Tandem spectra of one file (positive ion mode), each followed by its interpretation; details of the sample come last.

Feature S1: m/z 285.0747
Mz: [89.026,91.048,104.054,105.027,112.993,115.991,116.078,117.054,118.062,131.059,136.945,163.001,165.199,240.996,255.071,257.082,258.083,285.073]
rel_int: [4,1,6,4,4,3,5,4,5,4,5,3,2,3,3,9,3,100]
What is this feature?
Tentative composition C16H13O5+. tR 10 s.

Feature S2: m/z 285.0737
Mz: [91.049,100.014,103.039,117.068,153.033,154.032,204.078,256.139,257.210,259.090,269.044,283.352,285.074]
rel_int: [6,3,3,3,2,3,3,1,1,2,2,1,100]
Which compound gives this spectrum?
Neutral losses: C5H8O4 to 153.033. Fragments with one fitting formula: 103.039 C4H7O3+. No formula scored well. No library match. tR 15 s.

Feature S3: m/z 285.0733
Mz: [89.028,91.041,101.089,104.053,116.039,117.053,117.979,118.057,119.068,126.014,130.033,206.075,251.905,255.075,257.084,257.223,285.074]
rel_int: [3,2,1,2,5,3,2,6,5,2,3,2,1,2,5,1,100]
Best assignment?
Fragments with one fitting formula: 119.068 C5H11O3+, 117.053 C5H9O3+. No formula scored well. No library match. tR 21 s.

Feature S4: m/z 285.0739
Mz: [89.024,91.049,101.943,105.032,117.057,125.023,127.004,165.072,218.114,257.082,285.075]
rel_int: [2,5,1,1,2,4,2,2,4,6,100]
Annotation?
Tentative composition C16H13O5+. tR 28 s.

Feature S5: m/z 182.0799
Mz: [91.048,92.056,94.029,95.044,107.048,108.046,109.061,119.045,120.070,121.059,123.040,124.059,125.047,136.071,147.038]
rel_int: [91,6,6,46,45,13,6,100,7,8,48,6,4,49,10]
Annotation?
Ion formula C9H12NO3+; adduct and structure open. Much of the strong signal is not assigned to this ion. tR 64 s.

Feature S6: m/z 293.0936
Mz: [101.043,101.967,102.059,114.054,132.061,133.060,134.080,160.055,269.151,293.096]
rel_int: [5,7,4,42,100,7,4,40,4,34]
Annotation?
Tentative composition C10H17N2O8+. This scan alone may not settle the call. Much of the strong signal is not assigned to this ion. tR 70 s.

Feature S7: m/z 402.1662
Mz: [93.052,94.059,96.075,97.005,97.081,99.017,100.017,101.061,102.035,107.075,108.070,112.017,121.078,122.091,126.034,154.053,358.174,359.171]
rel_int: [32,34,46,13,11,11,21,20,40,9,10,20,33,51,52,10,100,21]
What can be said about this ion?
Neutral losses: CO2 to 358.174. Fragments with one fitting formula: 99.017 C3H3N2O2+. No formula scored well. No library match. tR 99 s.

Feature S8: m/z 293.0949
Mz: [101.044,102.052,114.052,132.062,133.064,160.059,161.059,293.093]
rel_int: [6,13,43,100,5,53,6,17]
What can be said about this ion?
Ion formula C10H17N2O8+; adduct and structure open. This scan alone may not settle the call. tR 101 s.

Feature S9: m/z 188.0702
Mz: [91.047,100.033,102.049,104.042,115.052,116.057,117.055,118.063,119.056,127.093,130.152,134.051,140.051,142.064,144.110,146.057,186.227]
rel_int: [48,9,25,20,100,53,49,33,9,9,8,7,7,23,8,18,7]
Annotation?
Ion formula C11H10NO2+; adduct and structure open. Much of the strong signal is not assigned to this ion. tR 119 s.

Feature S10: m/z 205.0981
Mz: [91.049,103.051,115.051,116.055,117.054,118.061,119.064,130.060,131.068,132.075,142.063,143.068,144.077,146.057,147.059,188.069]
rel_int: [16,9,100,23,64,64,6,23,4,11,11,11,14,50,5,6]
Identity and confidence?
Tentative composition C11H13N2O2+. Another ion of the same compound would help confirm this. Much of the strong signal is not assigned to this ion. tR 124 s.

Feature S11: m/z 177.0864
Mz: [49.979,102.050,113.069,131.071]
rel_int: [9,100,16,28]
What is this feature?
Tentative composition C6H13N2O4+. Much of the strong signal is not assigned to this ion. tR 128 s.

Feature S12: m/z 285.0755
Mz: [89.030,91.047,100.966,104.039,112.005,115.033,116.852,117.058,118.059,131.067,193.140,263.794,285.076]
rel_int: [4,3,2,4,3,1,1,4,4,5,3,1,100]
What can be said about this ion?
No formula scored well. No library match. tR 130 s.

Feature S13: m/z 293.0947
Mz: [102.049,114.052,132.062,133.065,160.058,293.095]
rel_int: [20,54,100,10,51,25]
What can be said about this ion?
Tentative composition C10H17N2O8+. This scan alone may not settle the call. tR 136 s.

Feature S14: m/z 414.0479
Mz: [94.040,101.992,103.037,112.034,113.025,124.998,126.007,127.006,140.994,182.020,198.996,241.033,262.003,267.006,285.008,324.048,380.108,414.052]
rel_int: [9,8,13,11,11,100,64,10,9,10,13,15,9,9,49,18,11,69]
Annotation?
Neutral losses: C5H7NO3 to 285.008. Fragments with one fitting formula: 103.037 C4H7O3+. No formula scored well. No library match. tR 144 s.

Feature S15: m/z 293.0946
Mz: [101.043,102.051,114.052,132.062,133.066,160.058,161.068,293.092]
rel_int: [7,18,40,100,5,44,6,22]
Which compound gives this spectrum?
Ion formula C10H17N2O8+; adduct and structure open. This scan alone may not settle the call. tR 169 s.

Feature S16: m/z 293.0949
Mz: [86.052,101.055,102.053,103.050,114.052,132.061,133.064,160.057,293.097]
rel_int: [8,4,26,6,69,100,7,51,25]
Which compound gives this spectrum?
Tentative composition C10H17N2O8+. This scan alone may not settle the call. tR 202 s.

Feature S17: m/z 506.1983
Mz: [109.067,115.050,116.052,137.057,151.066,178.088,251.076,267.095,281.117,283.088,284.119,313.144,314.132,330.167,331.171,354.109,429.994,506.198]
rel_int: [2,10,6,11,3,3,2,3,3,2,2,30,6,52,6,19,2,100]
assignment: [null,null,null,null,null,null,"C9H15O8+",null,"C18H17O3+",null,null,"C19H21O4+",null,"C19H24NO4+",null,null,null,"C25H32NO10+ precursor"]
Best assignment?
Likely formula C25H31NO10 ([M+H]+, ion C25H32NO10+). This scan alone may not settle the call. tR 226 s.

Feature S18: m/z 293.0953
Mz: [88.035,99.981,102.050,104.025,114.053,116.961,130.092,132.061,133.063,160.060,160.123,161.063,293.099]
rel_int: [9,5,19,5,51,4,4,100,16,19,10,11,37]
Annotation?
Ion formula C10H17N2O8+; adduct and structure open. This scan alone may not settle the call. Much of the strong signal is not assigned to this ion. tR 232 s.

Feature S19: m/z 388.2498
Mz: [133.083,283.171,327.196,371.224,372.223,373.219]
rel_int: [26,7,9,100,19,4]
assignment: [null,null,null,"C16H35O9+ (loss of NH3)","C15H34NO9+ (loss of CH4)",null]
Which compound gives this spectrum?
[M+NH4]+ of C16H34O9, probably Octaethylene glycol, OCCOCCOCCOCCOCCOCCOCCOCCO. Likely class: Organooxygen compounds. This scan alone may not settle the call. tR 239 s.
Structure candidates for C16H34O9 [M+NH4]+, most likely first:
  Octaethylene glycol, OCCOCCOCCOCCOCCOCCOCCOCCO (0.80)
  none of these (0.20)

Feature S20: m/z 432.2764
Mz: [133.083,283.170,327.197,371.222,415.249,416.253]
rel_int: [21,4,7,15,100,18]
assignment: [null,null,null,null,"C18H39O10+ (loss of NH3)",null]
What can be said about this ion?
[M+NH4]+ of C18H38O10; best candidate, uncertain: Nonaethylene glycol, OCCOCCOCCOCCOCCOCCOCCOCCOCCO. tR 267 s.
Structure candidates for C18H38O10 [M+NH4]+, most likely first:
  Nonaethylene glycol, OCCOCCOCCOCCOCCOCCOCCOCCOCCO (0.65)
  none of these (0.35)

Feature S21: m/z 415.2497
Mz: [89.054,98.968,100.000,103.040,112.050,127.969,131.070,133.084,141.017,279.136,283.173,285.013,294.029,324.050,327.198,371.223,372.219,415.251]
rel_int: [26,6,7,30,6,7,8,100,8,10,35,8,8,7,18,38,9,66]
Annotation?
Tentative composition C18H39O10+. tR 268 s.

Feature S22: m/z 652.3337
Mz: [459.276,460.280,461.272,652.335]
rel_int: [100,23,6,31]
assignment: ["C20H43O11+",null,"C23H41O9+","C26H54NO17+ precursor"]
Best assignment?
Tentative composition C26H54NO17+. tR 272 s.
Structure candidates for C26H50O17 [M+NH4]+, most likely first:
  O=C(O)C1OC(OCCOCCOCCOCCOCCOCCOCCOCCOCCOCCO)C(O)C(O)C1O (in silico) (0.20)
  none of these (0.80)

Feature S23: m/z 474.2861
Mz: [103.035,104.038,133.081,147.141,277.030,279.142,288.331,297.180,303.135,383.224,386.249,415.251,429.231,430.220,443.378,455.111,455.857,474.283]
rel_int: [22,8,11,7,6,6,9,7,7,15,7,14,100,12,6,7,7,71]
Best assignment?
Neutral losses: C2H7N to 429.231, C3H9NO2 to 383.224. No formula scored well. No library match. tR 273 s.

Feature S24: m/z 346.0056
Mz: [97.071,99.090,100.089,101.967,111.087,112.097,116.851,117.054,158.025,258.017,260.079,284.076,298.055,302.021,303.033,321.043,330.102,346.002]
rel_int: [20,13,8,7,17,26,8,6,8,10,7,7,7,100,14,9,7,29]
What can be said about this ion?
Fragments with one fitting formula: 117.054 C5H9O3+, 99.090 C5H11N2+. No formula scored well. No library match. tR 278 s.

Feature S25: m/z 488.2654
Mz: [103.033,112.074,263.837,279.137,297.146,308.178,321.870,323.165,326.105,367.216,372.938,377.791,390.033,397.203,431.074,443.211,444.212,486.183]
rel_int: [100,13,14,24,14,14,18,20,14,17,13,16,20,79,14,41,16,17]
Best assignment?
Neutral losses: C2H7N to 443.211, C3H9NO2 to 397.203. No formula scored well. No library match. tR 280 s.

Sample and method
Source: Homo sapiens
Acquired on: micrOTOF-Q II
Study design: Hospitalized patients with moderate or severe COVID-19 were enrolled in a randomized trial of chloroquine plus placebo versus chloroquine plus colchicine. Blood samples were profiled by LC-MS metabolomics to describe the clinical profile and systemic inflammation.
Run details: material: blood; clinical group: COVID-19 (SARS-CoV-2), hospitalized; method: reverse phase C18, ESI positive, micrOTOF-Q II; extract: acetonitrile-methanol (1:1)
Dataset: Randomized clinical trial for the treatment of moderate to severe cases of the disease caused by the new coronavirus-2019 with chloroquine and placebo versus chloroquine and colchicine
Accession: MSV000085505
